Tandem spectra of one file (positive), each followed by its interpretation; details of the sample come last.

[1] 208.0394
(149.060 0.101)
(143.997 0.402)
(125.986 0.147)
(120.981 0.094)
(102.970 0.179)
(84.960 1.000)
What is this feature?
Likely calcium adduct ion: CaC7H10N3O2+. Estimated probability 0.80. It comes off at 1.9 min.

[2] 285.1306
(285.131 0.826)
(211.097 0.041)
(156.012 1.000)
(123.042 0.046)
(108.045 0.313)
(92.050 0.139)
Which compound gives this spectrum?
No confident match or formula. It comes off at 2.0 min.

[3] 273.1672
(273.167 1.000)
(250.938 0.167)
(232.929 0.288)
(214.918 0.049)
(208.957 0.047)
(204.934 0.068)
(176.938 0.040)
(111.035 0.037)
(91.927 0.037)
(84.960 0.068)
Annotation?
Likely inorganic or metal-containing ion. Estimated probability 0.80. It comes off at 2.0 min.

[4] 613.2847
(498.288 0.155)
(480.280 0.251)
(463.270 0.091)
(462.267 1.000)
(337.254 0.439) <C24H33O+>
(319.242 0.081)
(227.144 0.094) <C16H19O+>
(209.132 0.115)
(126.022 0.356) <C2H8NO3S+>
(86.096 0.143) <C5H12N+>
What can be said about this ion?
The ion is C26H49N2O10S2+. Class: Steroids and steroid derivatives. Estimated probability 0.99. It comes off at 2.1 min.

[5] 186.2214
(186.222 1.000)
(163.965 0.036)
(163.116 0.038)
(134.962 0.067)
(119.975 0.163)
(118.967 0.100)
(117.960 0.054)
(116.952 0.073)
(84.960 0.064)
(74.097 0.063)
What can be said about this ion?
Tentative composition C12H28N+. It comes off at 2.2 min.

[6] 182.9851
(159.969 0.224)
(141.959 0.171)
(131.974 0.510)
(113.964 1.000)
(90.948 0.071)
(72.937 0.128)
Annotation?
Likely inorganic or metal-containing ion. Estimated probability 0.80. It comes off at 2.2 min.

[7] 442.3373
(175.134 0.059) <C9H19O3+>
(117.091 0.397) <C6H13O2+>
(90.977 0.233)
(59.050 1.000) <C3H7O+>
(57.034 0.070) <C3H5O+>
Annotation?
[M+NH4]+ of C21H44O8; best candidate, uncertain: PPG (7), CC(O)COC(C)COC(C)COC(C)COC(C)COC(C)COC(C)CO. Class: Organooxygen compounds. Estimated probability 0.66. It comes off at 2.2 min.
Structure candidates for C21H44O8 [M+NH4]+, most likely first: 0.66 PPG (7), CC(O)COC(C)COC(C)COC(C)COC(C)COC(C)COC(C)CO | 0.06 CC(O)COCC(C)OCC(C)OCC(C)OCC(C)OCC(C)OCC(C)O | 0.28 other

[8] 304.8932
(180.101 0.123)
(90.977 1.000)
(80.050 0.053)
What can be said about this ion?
Likely inorganic or metal-containing ion. Estimated probability 0.80. It comes off at 2.2 min.
